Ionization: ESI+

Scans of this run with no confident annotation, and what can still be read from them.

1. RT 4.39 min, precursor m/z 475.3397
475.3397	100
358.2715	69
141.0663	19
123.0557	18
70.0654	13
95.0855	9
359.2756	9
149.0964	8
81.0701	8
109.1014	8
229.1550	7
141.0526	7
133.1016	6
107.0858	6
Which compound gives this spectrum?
Small ions: 149.0964 C10H13O+, 141.0663 C6H9N2O2+, 133.1016 C10H13+, 123.0557 C6H7N2O+, 109.1014 C8H13+, 107.0858 C8H11+, 95.0855 C7H11+, 81.0701 C6H9+, 70.0654 C4H8N+. Often a marker: 70.0654 (proline immonium); isomers are possible.

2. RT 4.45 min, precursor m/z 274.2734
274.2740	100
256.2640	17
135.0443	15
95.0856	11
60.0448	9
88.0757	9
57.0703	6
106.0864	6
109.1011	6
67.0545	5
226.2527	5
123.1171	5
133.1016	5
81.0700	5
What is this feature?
Best ion formula, uncertain: C16H36NO2+. This scan alone may not settle the call. Confidence 0.64.
Candidates, with the chance of each: Lauryldiethanolamine, CCCCCCCCCCCCN(CCO)CCO as [M+H]+ (0.16); Palmitic acid, CCCCCCCCCCCCCCCC(=O)O as [M+NH4]+ (0.07); something else (0.77)
Annotated peaks: m/z 57.0703 C4H9+; m/z 60.0448 C2H6NO+; m/z 67.0545 C5H7+; m/z 81.0700 C6H9+; m/z 88.0757 C4H10NO+; m/z 95.0856 C7H11+; m/z 106.0864 C4H12NO2+; m/z 109.1011 C8H13+; m/z 123.1171 C9H15+; m/z 226.2527 C15H32N+ (CH4O2 lost); m/z 256.2640 C16H34NO+ (H2O lost); m/z 274.2740 precursor

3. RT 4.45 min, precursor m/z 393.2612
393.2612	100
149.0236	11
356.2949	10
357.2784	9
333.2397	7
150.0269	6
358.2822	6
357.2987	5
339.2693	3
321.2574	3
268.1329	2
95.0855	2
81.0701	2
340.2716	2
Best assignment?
The ion is C21H38NaO5+. This scan alone may not settle the call.

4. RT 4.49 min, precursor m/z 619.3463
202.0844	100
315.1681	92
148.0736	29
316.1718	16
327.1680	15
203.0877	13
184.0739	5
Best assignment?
Likely Stercobilinogen, CCC1C(=O)NC(Cc2[nH]c(Cc3[nH]c(CC4NC(=O)C(C)C4CC)c(C)c3CCC(=O)O)c(CCC(=O)O)c2C)C1C (C33H48N4O6, [M+Na]+). Confidence 0.76.
Candidates for C33H48N4O6 [M+Na]+, with the chance of each: Stercobilinogen, CCC1C(=O)NC(Cc2[nH]c(Cc3[nH]c(CC4NC(=O)C(C)C4CC)c(C)c3CCC(=O)O)c(CCC(=O)O)c2C)C1C (0.76); something else (0.24)
Annotated peaks: m/z 148.0736 C7H11NNaO+; m/z 184.0739 C10H11NNaO+; m/z 202.0844 C10H13NNaO2+; m/z 315.1681 C16H24N2NaO3+; m/z 327.1680 C17H24N2NaO3+

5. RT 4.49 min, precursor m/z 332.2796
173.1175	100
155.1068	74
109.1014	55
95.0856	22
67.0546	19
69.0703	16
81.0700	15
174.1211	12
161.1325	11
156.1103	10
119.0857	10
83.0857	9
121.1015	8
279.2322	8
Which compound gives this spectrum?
Ion C18H38NO4+, likely [M+NH4]+ of C18H34O4; structure open. Class: Fatty Acyls. Confidence 0.85.
Annotated peaks: m/z 67.0546 C5H7+; m/z 69.0703 C5H9+; m/z 81.0700 C6H9+; m/z 83.0857 C6H11+; m/z 95.0856 C7H11+; m/z 109.1014 C8H13+; m/z 119.0857 C9H11+; m/z 121.1015 C9H13+; m/z 155.1068 C9H15O2+; m/z 161.1325 C12H17+; m/z 173.1175 C9H17O3+; m/z 279.2322 C18H31O2+ (2 H2O + NH3 lost)

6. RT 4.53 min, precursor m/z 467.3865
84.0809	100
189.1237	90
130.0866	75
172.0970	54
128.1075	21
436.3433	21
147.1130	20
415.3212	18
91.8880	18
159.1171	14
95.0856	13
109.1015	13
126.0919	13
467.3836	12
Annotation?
Small ions: 172.0970 C8H14NO3+, 159.1171 C12H15+, 147.1130 C6H15N2O2+, 130.0866 C6H12NO2+, 128.1075 C7H14NO+, 126.0919 C7H12NO+, 109.1015 C8H13+, 95.0856 C7H11+, 84.0809 C5H10N+. Often a marker: 84.0809 (lysine or pipecolate immonium); isomers are possible.

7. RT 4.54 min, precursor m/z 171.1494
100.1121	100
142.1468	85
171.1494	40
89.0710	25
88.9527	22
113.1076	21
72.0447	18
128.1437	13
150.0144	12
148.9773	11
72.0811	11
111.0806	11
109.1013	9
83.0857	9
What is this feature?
Ion C9H19N2O+, likely [M+H]+ of C9H18N2O; structure open. Confidence 0.83.
Annotated peaks: m/z 72.0447 C3H6NO+ (C6H13N lost); m/z 72.0811 C4H10N+ (C5H9NO lost); m/z 83.0857 C6H11+ (C3H8N2O lost); m/z 89.0710 C3H9N2O+ (C6H10 lost); m/z 100.1121 C6H14N+ (C3H5NO lost); m/z 109.1013 C8H13+ (CH6N2O lost); m/z 111.0806 C7H11O+ (C2H8N2 lost); m/z 113.1076 C6H13N2+ (C3H6O lost); m/z 128.1437 C8H18N+ (HNCO lost); m/z 171.1494 precursor

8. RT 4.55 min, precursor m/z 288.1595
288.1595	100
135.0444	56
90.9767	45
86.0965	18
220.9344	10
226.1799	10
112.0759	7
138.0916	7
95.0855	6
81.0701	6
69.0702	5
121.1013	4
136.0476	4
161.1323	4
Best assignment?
Likely Piperanine, O=C(C=CCCc1ccc2c(c1)OCO2)N1CCCCC1 (C17H21NO3, [M+H]+). Class: Benzodioxoles. Confidence 0.83.
Candidates for C17H21NO3 [M+H]+, with the chance of each: Piperanine, O=C(C=CCCc1ccc2c(c1)OCO2)N1CCCCC1 (0.83); something else (0.17)
Annotated peaks: m/z 69.0702 C5H9+; m/z 81.0701 C6H9+; m/z 86.0965 C5H12N+ (piece *N1CCCCC1); m/z 95.0855 C7H11+; m/z 112.0759 C6H10NO+ (piece *C(=O)N1CCCCC1); m/z 121.1013 C9H13+; m/z 135.0444 C8H7O2+ methylenedioxybenzyl or methoxybenzoyl; m/z 138.0916 C8H12NO+ (piece *C=CC(=O)N1CCCCC1); m/z 161.1323 C12H17+; m/z 288.1595 precursor

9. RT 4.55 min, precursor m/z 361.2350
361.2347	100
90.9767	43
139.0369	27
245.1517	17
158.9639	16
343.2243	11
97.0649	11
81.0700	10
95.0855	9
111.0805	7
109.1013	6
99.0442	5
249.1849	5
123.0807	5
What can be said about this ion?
Best ion formula, uncertain: C20H34NaO4+. Confidence 0.55.
Candidates for C20H34O4 [M+Na]+, with the chance of each: Nuapapuin a methyl ester, COC(=O)C(C)C1CCC(C)(CCC2=C(C)CCCC2(C)C)OO1 (0.14); something else (0.86)
Annotated peaks: m/z 81.0700 C6H9+; m/z 95.0855 C7H11+; m/z 97.0649 C6H9O+; m/z 99.0442 C5H7O2+; m/z 109.1013 C8H13+; m/z 111.0805 C7H11O+; m/z 123.0807 C8H11O+; m/z 139.0369 C5H8NaO3+; m/z 245.1517 C14H22NaO2+; m/z 249.1849 C16H25O2+; m/z 343.2243 C20H32NaO3+ (H2O lost); m/z 361.2347 precursor

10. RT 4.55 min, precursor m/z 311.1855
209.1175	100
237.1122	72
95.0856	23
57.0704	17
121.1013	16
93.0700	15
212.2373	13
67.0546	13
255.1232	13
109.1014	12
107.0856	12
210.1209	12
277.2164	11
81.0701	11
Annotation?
Ion C17H27O5+, likely [M+H]+ of C17H26O5; structure open. Confidence 0.83.
Annotated peaks: m/z 57.0704 C4H9+; m/z 67.0546 C5H7+; m/z 81.0701 C6H9+; m/z 93.0700 C7H9+; m/z 95.0856 C7H11+; m/z 107.0856 C8H11+; m/z 109.1014 C8H13+; m/z 121.1013 C9H13+; m/z 209.1175 C12H17O3+; m/z 237.1122 C13H17O4+ (C4H10O lost); m/z 255.1232 C13H19O5+ (C4H8 lost)

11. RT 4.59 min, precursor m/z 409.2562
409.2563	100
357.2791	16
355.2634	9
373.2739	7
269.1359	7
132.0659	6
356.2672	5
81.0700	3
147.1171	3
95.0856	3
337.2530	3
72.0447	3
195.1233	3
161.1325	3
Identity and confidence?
The ion is C21H38NaO6+. Another ion of the same compound would help confirm this.

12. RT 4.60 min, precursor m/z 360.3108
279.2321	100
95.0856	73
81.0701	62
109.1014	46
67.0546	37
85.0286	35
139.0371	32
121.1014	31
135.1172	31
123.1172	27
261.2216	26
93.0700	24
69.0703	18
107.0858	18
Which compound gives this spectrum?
Ion C20H42NO4+, likely [M+NH4]+ of C20H38O4; structure open. Confidence 0.85.
Annotated peaks: m/z 67.0546 C5H7+; m/z 69.0703 C5H9+; m/z 81.0701 C6H9+; m/z 85.0286 C4H5O2+; m/z 93.0700 C7H9+; m/z 95.0856 C7H11+; m/z 107.0858 C8H11+; m/z 109.1014 C8H13+; m/z 121.1014 C9H13+; m/z 123.1172 C9H15+; m/z 135.1172 C10H15+; m/z 261.2216 C18H29O+ (C2H13NO3 lost); m/z 279.2321 C18H31O2+ (C2H11NO2 lost)

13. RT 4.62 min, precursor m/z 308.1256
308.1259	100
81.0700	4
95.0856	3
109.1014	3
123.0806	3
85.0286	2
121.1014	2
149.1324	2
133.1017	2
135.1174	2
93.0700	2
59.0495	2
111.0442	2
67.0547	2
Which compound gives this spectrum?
Best ion formula, uncertain: C17H19NNaO3+. This scan alone may not settle the call. Confidence 0.74.
Candidates for C17H19NO3 [M+Na]+, with the chance of each: C=CCn1c(CCC(=O)O)ccc1-c1ccc(OC)cc1 (0.10); 1-(4-aminophenyl)-3-(2,3-dimethoxyphenyl)propan-1-one, COc1cccc(CCC(=O)c2ccc(N)cc2)c1OC (0.05); something else (0.85)
Annotated peaks: m/z 59.0495 C3H7O+; m/z 67.0547 C5H7+; m/z 81.0700 C6H9+; m/z 85.0286 C4H5O2+; m/z 93.0700 C7H9+; m/z 95.0856 C7H11+; m/z 109.1014 C8H13+; m/z 111.0442 C6H7O2+; m/z 121.1014 C9H13+; m/z 123.0806 C8H11O+; m/z 133.1017 C10H13+; m/z 135.1174 C10H15+; m/z 149.1324 C11H17+; m/z 308.1259 precursor

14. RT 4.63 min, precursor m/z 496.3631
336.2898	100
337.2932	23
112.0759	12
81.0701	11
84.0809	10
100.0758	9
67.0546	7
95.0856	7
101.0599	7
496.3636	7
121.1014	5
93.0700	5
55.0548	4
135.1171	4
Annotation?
Best ion formula, uncertain: C28H50NO6+. Another ion of the same compound would help confirm this. Confidence 0.54.
Annotated peaks: m/z 55.0548 C4H7+; m/z 67.0546 C5H7+; m/z 81.0701 C6H9+; m/z 93.0700 C7H9+; m/z 95.0856 C7H11+; m/z 101.0599 C5H9O2+; m/z 121.1014 C9H13+; m/z 135.1171 C10H15+; m/z 336.2898 C21H38NO2+; m/z 496.3636 precursor

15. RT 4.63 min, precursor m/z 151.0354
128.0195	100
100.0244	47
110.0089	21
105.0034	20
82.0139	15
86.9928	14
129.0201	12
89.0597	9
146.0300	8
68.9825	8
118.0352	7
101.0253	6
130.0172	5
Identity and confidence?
Reads as magnesium adduct ion (MgC5H7N2O2+). Confidence 0.79.

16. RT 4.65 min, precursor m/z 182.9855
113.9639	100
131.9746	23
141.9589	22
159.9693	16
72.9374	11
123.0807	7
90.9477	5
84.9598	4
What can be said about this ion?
Reads as inorganic or metal-containing ion. Confidence 0.80.

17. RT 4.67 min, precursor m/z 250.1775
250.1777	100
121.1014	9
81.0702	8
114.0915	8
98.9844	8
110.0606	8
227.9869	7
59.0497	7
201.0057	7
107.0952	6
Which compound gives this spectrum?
Tentatively 13-aminotridec-8-enoic acid, NCCCCC=CCCCCCCC(=O)O or a related isomer (C13H25NO2, [M+Na]+). Class: Fatty Acyls. Another ion of the same compound would help confirm this. Confidence 0.62.
Annotated peaks: m/z 59.0497 C3H7O+; m/z 81.0702 C6H9+; m/z 110.0606 C6H8NO+; m/z 114.0915 C6H12NO+; m/z 121.1014 C9H13+; m/z 250.1777 precursor

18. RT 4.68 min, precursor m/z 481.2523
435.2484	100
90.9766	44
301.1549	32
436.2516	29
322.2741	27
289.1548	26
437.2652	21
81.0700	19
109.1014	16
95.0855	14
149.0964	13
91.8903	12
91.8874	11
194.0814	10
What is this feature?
Losses from the precursor: CH2O2 to 435.2484. Small ions: 149.0964 C10H13O+, 109.1014 C8H13+, 95.0855 C7H11+, 81.0700 C6H9+.

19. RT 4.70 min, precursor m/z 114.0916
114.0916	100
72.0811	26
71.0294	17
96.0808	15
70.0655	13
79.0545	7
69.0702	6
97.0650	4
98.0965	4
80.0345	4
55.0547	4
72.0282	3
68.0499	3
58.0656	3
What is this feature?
Ion C6H12NO+, likely [M+H]+ of C6H11NO; structure open. Confidence 0.73.
Annotated peaks: m/z 55.0547 C4H7+ (C2H5NO lost); m/z 58.0656 C3H8N+ (C3H4O lost); m/z 68.0499 C4H6N+ (C2H6O lost); m/z 69.0702 C5H9+ (CH3NO lost); m/z 70.0655 C4H8N+ (C2H4O lost); m/z 72.0811 C4H10N+ (C2H2O lost); m/z 79.0545 C6H7+ (H2O + NH3 lost); m/z 96.0808 C6H10N+ (H2O lost); m/z 97.0650 C6H9O+ (NH3 lost); m/z 114.0916 precursor

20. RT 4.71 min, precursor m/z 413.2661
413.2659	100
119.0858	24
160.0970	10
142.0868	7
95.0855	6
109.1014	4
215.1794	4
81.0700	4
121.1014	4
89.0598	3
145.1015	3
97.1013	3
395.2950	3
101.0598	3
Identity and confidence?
Ion C24H38NaO4+, likely [M+Na]+ of C24H38O4; structure open. Confidence 0.84.
Candidates for C24H38O4 [M+Na]+, with the chance of each: CC(CCC(=O)O)C1CCC2C3CC(=O)C4CC(O)CCC4(C)C3CCC12C (0.07); 3a,7k-chenodeoxy-cholic-acid, CC(CCC(=O)O)C1CCC2C3C(=O)CC4CC(O)CCC4(C)C3CCC12C (0.06); 12-Ketolithocholic acid, CC(CCC(=O)O)C1CCC2C3CCC4CC(O)CCC4(C)C3CC(=O)C12C (0.04); COC(=O)CC(C)C1CCC2C3C(O)CC4CC(=O)CCC4(C)C3CCC12C (0.03); something else (0.80)
Annotated peaks: m/z 81.0700 C6H9+; m/z 95.0855 C7H11+; m/z 97.1013 C7H13+; m/z 101.0598 C5H9O2+; m/z 109.1014 C8H13+; m/z 119.0858 C9H11+; m/z 121.1014 C9H13+; m/z 145.1015 C11H13+; m/z 215.1794 C16H23+; m/z 413.2659 precursor

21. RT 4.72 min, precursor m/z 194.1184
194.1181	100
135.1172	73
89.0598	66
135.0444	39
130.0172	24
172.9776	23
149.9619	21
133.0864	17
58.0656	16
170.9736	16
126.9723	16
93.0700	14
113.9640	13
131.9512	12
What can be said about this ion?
Best ion formula, uncertain: C11H16NO2+. This spectrum alone may not be enough to confirm it. Confidence 0.61.
Candidates, with the chance of each: (3-carboxyphenyl)methyl-trimethylazanium, C[N+](C)(C)Cc1cccc(C(=O)O)c1 as [M]+ (0.18); (4-carboxyphenyl)methyl-trimethylazanium, C[N+](C)(C)Cc1ccc(C(=O)O)cc1 as [M]+ (0.09); 1,3-Benzodioxolylbutanamine, CCC(N)Cc1ccc2c(c1)OCO2 as [M+H]+ (0.04); something else (0.69)
Annotated peaks: m/z 58.0656 C3H8N+; m/z 93.0700 C7H9+; m/z 135.0444 C8H7O2+ (C3H9N lost); m/z 135.1172 C10H15+ (CHNO2 lost); m/z 194.1181 precursor

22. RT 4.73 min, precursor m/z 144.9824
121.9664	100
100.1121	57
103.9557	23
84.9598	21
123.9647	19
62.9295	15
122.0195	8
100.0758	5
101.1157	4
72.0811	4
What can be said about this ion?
Reads as inorganic or metal-containing ion. This scan alone may not settle the call. Confidence 0.78.

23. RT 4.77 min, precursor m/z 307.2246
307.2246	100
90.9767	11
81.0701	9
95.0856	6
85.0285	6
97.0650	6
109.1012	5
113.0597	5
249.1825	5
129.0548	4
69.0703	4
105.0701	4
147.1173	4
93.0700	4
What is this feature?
Best ion formula, uncertain: C17H32NaO3+. May be an in-source fragment. Confidence 0.63.
Annotated peaks: m/z 69.0703 C5H9+; m/z 81.0701 C6H9+; m/z 85.0285 C4H5O2+; m/z 93.0700 C7H9+; m/z 95.0856 C7H11+; m/z 97.0650 C6H9O+; m/z 105.0701 C8H9+; m/z 109.1012 C8H13+; m/z 113.0597 C6H9O2+; m/z 129.0548 C6H9O3+; m/z 147.1173 C11H15+; m/z 249.1825 C14H26NaO2+ (C3H6O lost); m/z 307.2246 precursor

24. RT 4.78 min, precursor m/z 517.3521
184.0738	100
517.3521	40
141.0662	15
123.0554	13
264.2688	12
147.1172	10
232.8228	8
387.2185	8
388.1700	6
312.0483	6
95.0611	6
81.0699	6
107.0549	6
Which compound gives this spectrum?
Small ions: 147.1172 C11H15+, 141.0662 C6H9N2O2+, 123.0554 C6H7N2O+, 81.0699 C6H9+.

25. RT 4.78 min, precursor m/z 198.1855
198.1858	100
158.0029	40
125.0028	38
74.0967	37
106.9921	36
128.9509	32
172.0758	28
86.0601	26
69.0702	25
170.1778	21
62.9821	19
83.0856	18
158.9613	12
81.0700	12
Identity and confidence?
Best ion formula, uncertain: C12H24NO+. This scan alone may not settle the call. Some main peaks are unassigned, so the spectrum may be mixed.

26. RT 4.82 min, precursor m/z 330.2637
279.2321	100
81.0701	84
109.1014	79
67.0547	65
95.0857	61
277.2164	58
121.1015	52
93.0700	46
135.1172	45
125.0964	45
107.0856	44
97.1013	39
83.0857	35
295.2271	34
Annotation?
Ion C18H36NO4+, likely [M+NH4]+ of C18H32O4; structure open. Confidence 0.96.
Annotated peaks: m/z 67.0547 C5H7+; m/z 81.0701 C6H9+; m/z 83.0857 C6H11+; m/z 93.0700 C7H9+; m/z 95.0857 C7H11+; m/z 97.1013 C7H13+; m/z 107.0856 C8H11+; m/z 109.1014 C8H13+; m/z 121.1015 C9H13+; m/z 125.0964 C8H13O+; m/z 135.1172 C10H15+; m/z 277.2164 C18H29O2+ (2 H2O + NH3 lost); m/z 295.2271 C18H31O3+ (H2O + NH3 lost)

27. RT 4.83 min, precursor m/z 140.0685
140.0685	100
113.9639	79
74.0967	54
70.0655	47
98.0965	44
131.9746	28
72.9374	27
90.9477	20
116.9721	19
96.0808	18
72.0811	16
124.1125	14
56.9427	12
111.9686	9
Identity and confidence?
Best ion formula, uncertain: C5H11NNaO2+. This spectrum alone may not be enough to confirm it.

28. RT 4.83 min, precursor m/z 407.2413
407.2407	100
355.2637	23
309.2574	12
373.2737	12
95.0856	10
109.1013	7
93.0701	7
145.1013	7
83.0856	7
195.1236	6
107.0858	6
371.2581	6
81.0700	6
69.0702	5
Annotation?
Best ion formula, uncertain: C21H36NaO6+. Another ion of the same compound would help confirm this. Confidence 0.51.
Annotated peaks: m/z 69.0702 C5H9+; m/z 81.0700 C6H9+; m/z 83.0856 C6H11+; m/z 93.0701 C7H9+; m/z 95.0856 C7H11+; m/z 107.0858 C8H11+; m/z 109.1013 C8H13+; m/z 145.1013 C11H13+; m/z 195.1236 C8H19O5+; m/z 407.2407 precursor

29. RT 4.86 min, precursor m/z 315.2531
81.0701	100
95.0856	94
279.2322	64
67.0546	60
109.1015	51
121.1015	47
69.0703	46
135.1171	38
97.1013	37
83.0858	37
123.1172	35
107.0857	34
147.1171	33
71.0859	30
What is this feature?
Ion C18H35O4+, likely [M+H]+ of C18H34O4; structure open. Class: Fatty Acyls. Confidence 0.91.
Annotated peaks: m/z 67.0546 C5H7+; m/z 69.0703 C5H9+; m/z 71.0859 C5H11+; m/z 81.0701 C6H9+; m/z 83.0858 C6H11+; m/z 95.0856 C7H11+; m/z 97.1013 C7H13+; m/z 107.0857 C8H11+; m/z 109.1015 C8H13+; m/z 121.1015 C9H13+; m/z 123.1172 C9H15+; m/z 135.1171 C10H15+; m/z 147.1171 C11H15+; m/z 279.2322 C18H31O2+ (2 H2O lost)
